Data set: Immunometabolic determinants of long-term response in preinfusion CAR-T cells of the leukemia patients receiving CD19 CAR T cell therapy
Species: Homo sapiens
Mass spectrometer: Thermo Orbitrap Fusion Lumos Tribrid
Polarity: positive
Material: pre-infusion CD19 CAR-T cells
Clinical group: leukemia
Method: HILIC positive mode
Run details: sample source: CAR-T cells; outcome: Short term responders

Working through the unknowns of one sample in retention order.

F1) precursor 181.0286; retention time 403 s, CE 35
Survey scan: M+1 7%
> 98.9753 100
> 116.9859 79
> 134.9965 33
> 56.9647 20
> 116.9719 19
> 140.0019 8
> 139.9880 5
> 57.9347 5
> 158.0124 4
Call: Reads as inorganic or metal-containing ion.

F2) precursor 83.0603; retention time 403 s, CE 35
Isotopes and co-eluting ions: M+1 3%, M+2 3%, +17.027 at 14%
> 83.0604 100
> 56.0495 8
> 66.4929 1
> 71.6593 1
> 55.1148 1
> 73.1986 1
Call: Likely formula C4H6N2 ([M+H]+, ion C4H7N2+). This scan alone may not settle the call.
Peaks:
- 56.0495 C3H6N+ loss of HCN
- 83.0604 C4H7N2+ (precursor)
Possible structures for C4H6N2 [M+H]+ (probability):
- Fomepizole, Cc1cn[nH]c1: 37%
- 1-Methylimidazole, Cn1ccnc1: 12%
- 4-methylimidazole, Cc1cnc[nH]1: 5%
- other: 46%

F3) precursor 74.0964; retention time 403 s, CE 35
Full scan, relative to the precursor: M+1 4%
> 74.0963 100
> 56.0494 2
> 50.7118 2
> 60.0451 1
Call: Ion formula C4H12N+; adduct and structure open. This scan alone may not settle the call.

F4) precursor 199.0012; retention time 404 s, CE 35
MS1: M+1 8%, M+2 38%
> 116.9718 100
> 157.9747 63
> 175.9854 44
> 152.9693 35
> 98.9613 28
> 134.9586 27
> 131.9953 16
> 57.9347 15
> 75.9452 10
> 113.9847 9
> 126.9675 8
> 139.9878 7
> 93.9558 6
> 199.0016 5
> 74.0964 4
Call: Reads as inorganic or metal-containing ion.

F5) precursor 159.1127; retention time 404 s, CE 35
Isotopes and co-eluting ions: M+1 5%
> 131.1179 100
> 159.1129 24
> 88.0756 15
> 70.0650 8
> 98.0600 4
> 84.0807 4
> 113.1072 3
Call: Likely 4-(2-hydroxyethyl)piperazine-1-carbaldehyde, O=CN1CCN(CCO)CC1 (C7H14N2O2, [M+H]+).
Peaks:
- 70.0650 C4H8N+ loss of C3H7NO2
- 88.0756 C4H10NO+ loss of C3H5NO
- 131.1179 C6H15N2O+ loss of CO
- 159.1129 C7H15N2O2+ (precursor)
Possible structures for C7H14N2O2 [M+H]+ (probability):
- 4-(2-hydroxyethyl)piperazine-1-carbaldehyde, O=CN1CCN(CCO)CC1: 74%
- 1-(2-hydroxyethyl)-3-methylpiperazin-2-one, CC1NCCN(CCO)C1=O: 3%
- other: 23%

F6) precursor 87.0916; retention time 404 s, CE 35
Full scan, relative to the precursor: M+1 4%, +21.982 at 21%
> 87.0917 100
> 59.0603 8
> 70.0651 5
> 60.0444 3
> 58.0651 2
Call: Likely formula C4H10N2 ([M+H]+, ion C4H11N2+).
Peaks:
- 58.0651 C3H8N+ loss of CH3N
- 59.0603 C2H7N2+ loss of C2H4
- 70.0651 C4H8N+ loss of NH3
- 87.0917 C4H11N2+ (precursor)
Possible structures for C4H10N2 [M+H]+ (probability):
- Piperazine, C1CNCCN1: 23%
- 2-methylazetidin-2-amine, CC1(N)CCN1: 5%
- pyrrolidin-3-amine, NC1CCNC1: 4%
- other: 68%

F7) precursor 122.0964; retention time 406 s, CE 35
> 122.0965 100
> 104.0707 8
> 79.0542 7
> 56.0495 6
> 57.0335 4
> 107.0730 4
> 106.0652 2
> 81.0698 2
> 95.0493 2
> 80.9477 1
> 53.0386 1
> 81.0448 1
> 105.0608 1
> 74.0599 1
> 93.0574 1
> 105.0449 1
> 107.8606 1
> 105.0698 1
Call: Likely formula C8H11N ([M+H]+, ion C8H12N+). The spectrum may be mixed.
Peaks:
- 53.0386 C4H5+ loss of C4H7N
- 56.0495 C3H6N+ loss of C5H6
- 79.0542 C6H7+ loss of C2H5N
- 81.0698 C6H9+ loss of C2H3N
- 105.0698 C8H9+ loss of NH3
- 106.0652 C7H8N+ loss of CH4
- 107.0730 C7H9N+•
- 122.0965 C8H12N+ (precursor)
Possible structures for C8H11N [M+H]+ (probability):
- 2,4,6-Trimethylpyridine, Cc1cc(C)nc(C)c1: 22%
- 3,5-Xylidine, Cc1cc(C)cc(N)c1: 13%
- 2,5-Xylidine, Cc1ccc(C)c(N)c1: 7%
- 2,4-Dimethylaniline, Cc1ccc(N)c(C)c1: 4%
- other: 54%

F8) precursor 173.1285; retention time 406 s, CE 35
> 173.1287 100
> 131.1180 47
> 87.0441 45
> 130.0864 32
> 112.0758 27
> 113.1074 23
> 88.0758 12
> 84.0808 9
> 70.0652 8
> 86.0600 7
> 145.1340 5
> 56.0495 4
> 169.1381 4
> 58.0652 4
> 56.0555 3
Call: [M+H]+ of C8H16N2O2; a weak lead is 1-[4-(2-hydroxyethyl)piperazin-1-yl]ethanone, CC(=O)N1CCN(CCO)CC1 or something close to it.
Peaks:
- 56.0495 C3H6N+
- 58.0652 C3H8N+
- 70.0652 C4H8N+
- 84.0808 C5H10N+ loss of C3H7NO2
- 86.0600 C4H8NO+ loss of C4H9NO
- 87.0441 C4H7O2+ loss of C4H10N2
- 88.0758 C4H10NO+ loss of C4H7NO
- 112.0758 C6H10NO+ loss of C2H7NO
- 113.1074 C6H13N2+ loss of C2H4O2
- 130.0864 C6H12NO2+ loss of C2H5N
- 131.1180 C6H15N2O+ loss of C2H2O
- 145.1340 C7H17N2O+ loss of CO
- 173.1287 C8H17N2O2+ (precursor)
Possible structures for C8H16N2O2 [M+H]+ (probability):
- 1-[4-(2-hydroxyethyl)piperazin-1-yl]ethanone, CC(=O)N1CCN(CCO)CC1: 40%
- 2-piperazin-1-ylethyl acetate, CC(=O)OCCN1CCNCC1: 11%
- other: 49%

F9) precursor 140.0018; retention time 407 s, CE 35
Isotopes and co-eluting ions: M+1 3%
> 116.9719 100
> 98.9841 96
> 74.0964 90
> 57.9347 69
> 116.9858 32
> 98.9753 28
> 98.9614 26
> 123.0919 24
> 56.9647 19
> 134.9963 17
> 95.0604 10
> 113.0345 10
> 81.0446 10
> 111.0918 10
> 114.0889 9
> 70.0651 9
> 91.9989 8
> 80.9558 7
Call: Reads as inorganic or metal-containing ion.

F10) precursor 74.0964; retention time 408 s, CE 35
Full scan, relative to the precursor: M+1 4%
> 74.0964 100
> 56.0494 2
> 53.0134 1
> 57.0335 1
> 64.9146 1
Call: Ion formula C4H12N+; adduct and structure open. May be an in-source fragment.

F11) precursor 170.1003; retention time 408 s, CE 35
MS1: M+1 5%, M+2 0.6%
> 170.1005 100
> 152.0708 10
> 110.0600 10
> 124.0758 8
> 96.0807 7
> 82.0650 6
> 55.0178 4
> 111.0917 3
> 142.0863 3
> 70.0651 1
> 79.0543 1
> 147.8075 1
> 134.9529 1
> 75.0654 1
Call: Low-mass fragments fit 96.0807 C6H10N+, 82.0650 C5H8N+, 79.0543 C6H7+, 70.0651 C4H8N+. Formula: undetermined. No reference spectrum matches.

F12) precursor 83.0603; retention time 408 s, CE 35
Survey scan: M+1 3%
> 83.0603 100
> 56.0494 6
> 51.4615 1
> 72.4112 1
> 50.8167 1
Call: Likely formula C4H6N2 ([M+H]+, ion C4H7N2+). This scan alone may not settle the call.
Peaks:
- 56.0494 C3H6N+ loss of HCN
- 83.0603 C4H7N2+ (precursor)
Possible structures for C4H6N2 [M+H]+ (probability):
- Fomepizole, Cc1cn[nH]c1: 29%
- 1-Methylimidazole, Cn1ccnc1: 5%
- 4-methylimidazole, Cc1cnc[nH]1: 4%
- 2-Methylimidazole, Cc1ncc[nH]1: 3%
- other: 59%

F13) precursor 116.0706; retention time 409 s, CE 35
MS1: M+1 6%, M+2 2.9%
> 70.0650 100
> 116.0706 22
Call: Likely formula C5H9NO2 ([M+H]+, ion C5H10NO2+). This scan alone may not settle the call.
Peaks:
- 70.0650 C4H8N+ loss of CH2O2
- 116.0706 C5H10NO2+ (precursor)
Possible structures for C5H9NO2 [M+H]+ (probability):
- Proline, O=C(O)C1CCCN1: 29%
- other: 71%

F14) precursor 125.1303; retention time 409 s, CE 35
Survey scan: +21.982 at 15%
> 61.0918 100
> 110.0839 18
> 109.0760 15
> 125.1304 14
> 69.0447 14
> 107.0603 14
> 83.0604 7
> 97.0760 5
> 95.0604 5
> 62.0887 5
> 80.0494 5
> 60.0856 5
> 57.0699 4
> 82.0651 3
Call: Formula: undetermined. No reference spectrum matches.

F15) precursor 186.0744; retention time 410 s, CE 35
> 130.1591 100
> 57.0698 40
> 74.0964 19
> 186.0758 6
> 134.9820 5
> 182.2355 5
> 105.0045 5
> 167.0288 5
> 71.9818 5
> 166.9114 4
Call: Low-mass fragments fit 74.0964 C4H12N+, 57.0698 C4H9+. Formula: undetermined. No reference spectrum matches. The spectrum may be mixed.

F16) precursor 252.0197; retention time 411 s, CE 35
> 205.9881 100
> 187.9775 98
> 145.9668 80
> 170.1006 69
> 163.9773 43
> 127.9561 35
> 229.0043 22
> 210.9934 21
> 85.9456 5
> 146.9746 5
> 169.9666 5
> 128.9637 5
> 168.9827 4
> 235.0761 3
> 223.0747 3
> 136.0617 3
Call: Reads as inorganic or metal-containing ion.

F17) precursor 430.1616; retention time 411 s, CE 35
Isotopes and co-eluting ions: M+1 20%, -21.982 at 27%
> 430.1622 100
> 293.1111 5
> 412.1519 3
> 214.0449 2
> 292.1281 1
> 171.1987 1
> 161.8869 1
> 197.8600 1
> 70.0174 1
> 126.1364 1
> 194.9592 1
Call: Neutral losses: H2O to 412.1519. Tentative formulas, best first: C16H29N3NaO7S+ 0.71; C22H28N3O2S2+ 0.28. If right, neutral C16H29N3O7S, [M+Na]+. Assuming C16H29N3NaO7S+: fragment formulas: 412.1519 C16H27N3NaO6S+, 293.1111 C12H18N2NaO5+, 194.9592 C4H3O7S+. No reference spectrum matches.

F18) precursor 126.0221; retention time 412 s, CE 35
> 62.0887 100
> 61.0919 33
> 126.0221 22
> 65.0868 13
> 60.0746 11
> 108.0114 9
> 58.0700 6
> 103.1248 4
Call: Ion formula C2H8NO3S+; adduct and structure open. Some main peaks are unassigned, so the spectrum may be mixed. The spectrum may be mixed.

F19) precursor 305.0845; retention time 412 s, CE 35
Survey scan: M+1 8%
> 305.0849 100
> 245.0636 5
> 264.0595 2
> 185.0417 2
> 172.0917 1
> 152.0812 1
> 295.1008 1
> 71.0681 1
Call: Tentative composition C10H18NaO9+.
Peaks:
- 185.0417 C6H10NaO5+
- 245.0636 C8H14NaO7+ loss of C2H4O2
- 305.0849 C10H18NaO9+ (precursor)

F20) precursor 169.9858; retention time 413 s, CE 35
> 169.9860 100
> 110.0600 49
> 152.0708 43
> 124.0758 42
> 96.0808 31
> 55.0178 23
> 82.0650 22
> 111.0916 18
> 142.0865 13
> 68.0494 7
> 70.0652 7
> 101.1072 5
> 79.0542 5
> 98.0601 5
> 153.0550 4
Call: Formula: undetermined. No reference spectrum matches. The spectrum may be mixed.

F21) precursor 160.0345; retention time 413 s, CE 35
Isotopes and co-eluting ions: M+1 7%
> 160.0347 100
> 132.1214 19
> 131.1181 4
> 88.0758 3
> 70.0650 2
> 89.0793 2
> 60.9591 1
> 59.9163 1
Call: Formula: undetermined. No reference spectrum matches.

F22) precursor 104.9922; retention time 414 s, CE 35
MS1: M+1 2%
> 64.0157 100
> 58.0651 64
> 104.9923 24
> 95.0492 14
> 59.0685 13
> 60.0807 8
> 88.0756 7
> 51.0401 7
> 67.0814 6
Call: Formula: undetermined. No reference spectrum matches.

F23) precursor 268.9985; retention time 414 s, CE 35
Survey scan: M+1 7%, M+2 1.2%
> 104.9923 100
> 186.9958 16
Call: Likely salt cluster ion: C6H9O6Na4+.

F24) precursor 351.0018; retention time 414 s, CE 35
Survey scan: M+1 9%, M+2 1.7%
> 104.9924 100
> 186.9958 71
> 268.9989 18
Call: Likely salt cluster ion: C8H12O8Na5+.

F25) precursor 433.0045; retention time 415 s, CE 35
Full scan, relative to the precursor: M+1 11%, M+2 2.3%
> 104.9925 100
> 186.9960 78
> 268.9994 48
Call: Likely salt cluster ion: C10H15O10Na6+.
